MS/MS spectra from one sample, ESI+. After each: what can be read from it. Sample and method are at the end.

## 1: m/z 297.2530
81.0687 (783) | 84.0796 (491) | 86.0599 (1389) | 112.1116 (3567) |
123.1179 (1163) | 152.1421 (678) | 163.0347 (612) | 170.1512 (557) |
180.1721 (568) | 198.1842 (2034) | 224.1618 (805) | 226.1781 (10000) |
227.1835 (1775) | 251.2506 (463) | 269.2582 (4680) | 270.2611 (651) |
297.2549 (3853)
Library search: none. No formula scored well. Low-mass fragments fit 152.1421 C10H18N+, 112.1116 C7H14N+, 86.0599 C4H8NO+. RT 3.7 min.

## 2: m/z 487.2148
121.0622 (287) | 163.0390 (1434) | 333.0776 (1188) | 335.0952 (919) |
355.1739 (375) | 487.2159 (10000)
C21H36NaO11+; most likely C21H36O11 as [M+Na]+. No structure assigned. Estimated probability 0.81. RT 3.7 min.
Peak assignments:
  121.0622: C6H10NaO+
  163.0390: C9H7O3+
  333.0776: C11H18NaO10+ loss of C10H18O
  335.0952: C13H19O10+ loss of C8H17NaO
  355.1739: C18H27O7+ loss of C3H9NaO4
  487.2159: precursor
Possible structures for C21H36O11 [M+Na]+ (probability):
  C=CC(C)(CCC=C(C)CO)OC1OC(COC2OCC(O)(CO)C2O)C(O)C(O)C1O 0.14
  Linalool 3,6-oxide primeveroside, C=CC1(C)CCC(C(C)(C)OC2OC(COC3OCC(O)C(O)C3O)C(O)C(O)C2O)O1 0.08
  C=CC(C)(CCC=C(C)CO)OC1OC(COC2OCC(O)C(O)C2O)C(O)C(O)C1O 0.07
  other 0.71

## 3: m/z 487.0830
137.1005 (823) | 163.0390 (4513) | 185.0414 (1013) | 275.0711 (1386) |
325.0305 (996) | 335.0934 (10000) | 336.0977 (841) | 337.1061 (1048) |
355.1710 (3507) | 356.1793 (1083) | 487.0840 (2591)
Ion formula C21H20NaO12+; adduct and structure open. This scan alone may not settle the call. RT 3.9 min.

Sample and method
Source given for the study: food fermentation metagenome
MS platform: maXis
Study design: Global FoodOmics study of food samples including chocolate, tea, egg, dairy and others from a plate of fermented or ethanol-extracted foods. Runs are different food items analysed by LC-MS/MS, plus solvent blanks and standards. The design is a survey of food types rather than a treatment comparison.
Method: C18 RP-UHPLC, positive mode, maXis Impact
Extract: ethanol
Project: GFOP - Food - Plate6 chocolate tea egg
